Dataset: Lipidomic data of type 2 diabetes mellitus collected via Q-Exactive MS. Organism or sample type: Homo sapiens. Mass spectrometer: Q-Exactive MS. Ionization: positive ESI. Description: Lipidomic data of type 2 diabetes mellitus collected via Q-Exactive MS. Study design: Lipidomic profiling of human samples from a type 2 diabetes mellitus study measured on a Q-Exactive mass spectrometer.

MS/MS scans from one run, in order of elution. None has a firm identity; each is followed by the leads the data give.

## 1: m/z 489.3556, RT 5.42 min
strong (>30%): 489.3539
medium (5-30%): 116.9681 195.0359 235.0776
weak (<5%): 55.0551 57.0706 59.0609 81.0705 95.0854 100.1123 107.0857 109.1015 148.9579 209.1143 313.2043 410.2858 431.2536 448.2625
Tentative composition C28H50NaO5+. This ion alone may not settle the call.

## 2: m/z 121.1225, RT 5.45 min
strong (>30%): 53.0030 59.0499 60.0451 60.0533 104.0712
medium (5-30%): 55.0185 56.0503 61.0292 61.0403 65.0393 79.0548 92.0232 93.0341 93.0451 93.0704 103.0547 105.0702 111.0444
No annotation.

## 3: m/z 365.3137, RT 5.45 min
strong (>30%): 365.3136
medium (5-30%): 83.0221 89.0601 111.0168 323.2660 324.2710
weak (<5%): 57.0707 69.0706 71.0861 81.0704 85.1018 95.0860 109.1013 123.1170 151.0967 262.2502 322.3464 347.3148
Fragments with one fitting formula: 151.0967 C6H15O4+, 109.1013 C8H13+, 95.0860 C7H11+, 89.0601 C4H9O2+, 81.0704 C6H9+. Often a marker: 89.0601 (polyethylene glycol unit); isomers are possible.

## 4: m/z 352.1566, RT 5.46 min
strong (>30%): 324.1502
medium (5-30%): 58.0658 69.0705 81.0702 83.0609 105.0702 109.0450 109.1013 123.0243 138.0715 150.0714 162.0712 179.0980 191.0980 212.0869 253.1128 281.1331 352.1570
Fragments with one fitting formula: 109.1013 C8H13+, 105.0702 C8H9+, 81.0702 C6H9+, 69.0705 C5H9+, 58.0658 C3H8N+.

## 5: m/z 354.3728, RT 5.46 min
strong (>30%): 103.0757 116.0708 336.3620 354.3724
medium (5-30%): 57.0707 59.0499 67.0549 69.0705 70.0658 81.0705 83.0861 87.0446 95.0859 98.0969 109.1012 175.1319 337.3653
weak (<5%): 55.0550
Likely formula C23H47NO ([M+H]+, ion C23H48NO+).

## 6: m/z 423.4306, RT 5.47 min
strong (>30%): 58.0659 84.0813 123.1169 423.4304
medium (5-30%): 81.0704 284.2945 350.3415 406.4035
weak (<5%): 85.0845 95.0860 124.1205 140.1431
Likely N-(2,2,6,6-tetramethylpiperidin-4-yl)octadecanamide, CCCCCCCCCCCCCCCCCC(=O)NC1CC(C)(C)NC(C)(C)C1 or a close isomer (C27H54N2O, [M+H]+). Class: Fatty Acyls.
Ranked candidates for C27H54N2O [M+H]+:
N-(2,2,6,6-tetramethylpiperidin-4-yl)octadecanamide, CCCCCCCCCCCCCCCCCC(=O)NC1CC(C)(C)NC(C)(C)C1, p=0.70
something else, p=0.30

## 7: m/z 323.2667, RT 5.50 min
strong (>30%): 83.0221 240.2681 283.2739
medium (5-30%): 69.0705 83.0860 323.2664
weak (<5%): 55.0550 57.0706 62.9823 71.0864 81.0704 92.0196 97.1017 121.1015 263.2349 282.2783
Fragments with one fitting formula: 83.0860 C6H11+, 69.0705 C5H9+.

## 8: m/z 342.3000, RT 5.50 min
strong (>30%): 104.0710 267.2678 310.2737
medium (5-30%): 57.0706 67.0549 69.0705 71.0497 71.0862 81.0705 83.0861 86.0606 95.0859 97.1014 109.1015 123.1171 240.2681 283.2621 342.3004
Composition C20H40NO3+; not identified further.
